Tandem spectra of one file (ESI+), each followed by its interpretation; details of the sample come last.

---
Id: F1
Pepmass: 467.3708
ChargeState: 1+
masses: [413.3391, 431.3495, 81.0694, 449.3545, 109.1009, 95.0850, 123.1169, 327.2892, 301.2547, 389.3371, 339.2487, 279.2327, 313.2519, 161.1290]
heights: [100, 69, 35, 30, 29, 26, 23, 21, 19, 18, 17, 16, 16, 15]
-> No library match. Formula: undetermined. Precursor loses 2 H2O to 431.3495, 3 H2O to 413.3391. Fragments with one fitting formula: 123.1169 C9H15+, 109.1009 C8H13+, 95.0850 C7H11+, 81.0694 C6H9+.

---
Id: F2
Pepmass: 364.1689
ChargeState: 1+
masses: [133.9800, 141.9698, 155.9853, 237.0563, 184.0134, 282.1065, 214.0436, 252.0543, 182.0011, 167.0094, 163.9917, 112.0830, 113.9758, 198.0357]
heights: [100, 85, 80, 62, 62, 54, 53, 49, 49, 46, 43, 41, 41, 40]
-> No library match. Formula: undetermined.

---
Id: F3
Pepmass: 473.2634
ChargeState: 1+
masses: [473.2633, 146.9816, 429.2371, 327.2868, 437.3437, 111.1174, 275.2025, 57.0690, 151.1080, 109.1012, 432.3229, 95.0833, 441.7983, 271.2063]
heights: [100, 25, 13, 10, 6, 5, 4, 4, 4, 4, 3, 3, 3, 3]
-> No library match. Formula: undetermined. Fragments with one fitting formula: 109.1012 C8H13+.

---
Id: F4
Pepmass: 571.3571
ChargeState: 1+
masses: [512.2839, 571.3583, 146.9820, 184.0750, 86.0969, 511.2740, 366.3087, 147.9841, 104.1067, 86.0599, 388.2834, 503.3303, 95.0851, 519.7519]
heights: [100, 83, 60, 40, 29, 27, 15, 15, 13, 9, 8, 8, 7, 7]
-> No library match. Formula: undetermined. Precursor loses C3H9N to 512.2839. Fragments with one fitting formula: 104.1067 C5H14NO+, 95.0851 C7H11+, 86.0599 C4H8NO+.

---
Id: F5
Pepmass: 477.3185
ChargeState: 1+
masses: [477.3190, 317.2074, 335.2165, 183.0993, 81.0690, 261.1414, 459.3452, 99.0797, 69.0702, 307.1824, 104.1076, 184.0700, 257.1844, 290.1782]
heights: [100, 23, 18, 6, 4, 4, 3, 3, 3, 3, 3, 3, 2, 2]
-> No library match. Formula: undetermined. Fragments with one fitting formula: 69.0702 C5H9+.

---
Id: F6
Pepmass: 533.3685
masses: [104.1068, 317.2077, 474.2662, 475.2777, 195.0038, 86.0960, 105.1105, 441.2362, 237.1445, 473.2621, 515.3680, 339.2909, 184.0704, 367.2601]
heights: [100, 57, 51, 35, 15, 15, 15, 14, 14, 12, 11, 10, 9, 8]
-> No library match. Formula: undetermined. Fragments with one fitting formula: 104.1068 C5H14NO+, 86.0960 C5H12N+. Possible markers: 104.1068 (choline).

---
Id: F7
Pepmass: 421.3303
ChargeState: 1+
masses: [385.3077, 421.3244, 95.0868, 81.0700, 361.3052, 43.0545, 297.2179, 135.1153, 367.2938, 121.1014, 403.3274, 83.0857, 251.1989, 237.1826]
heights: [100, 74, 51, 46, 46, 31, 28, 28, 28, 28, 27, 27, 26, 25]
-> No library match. Formula: undetermined. Precursor loses 2 H2O to 385.3077. Fragments with one fitting formula: 121.1014 C9H13+, 83.0857 C6H11+, 81.0700 C6H9+, 43.0545 C3H7+.

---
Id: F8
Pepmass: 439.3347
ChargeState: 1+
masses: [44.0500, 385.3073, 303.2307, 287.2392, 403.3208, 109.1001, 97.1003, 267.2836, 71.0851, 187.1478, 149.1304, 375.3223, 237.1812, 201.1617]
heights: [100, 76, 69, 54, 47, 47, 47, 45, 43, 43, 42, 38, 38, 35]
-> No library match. Formula: undetermined. Fragments with one fitting formula: 71.0851 C5H11+.

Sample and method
Organism or sample type: Homo sapiens
MS platform: 6545 Q-TOF LC/MS
Title: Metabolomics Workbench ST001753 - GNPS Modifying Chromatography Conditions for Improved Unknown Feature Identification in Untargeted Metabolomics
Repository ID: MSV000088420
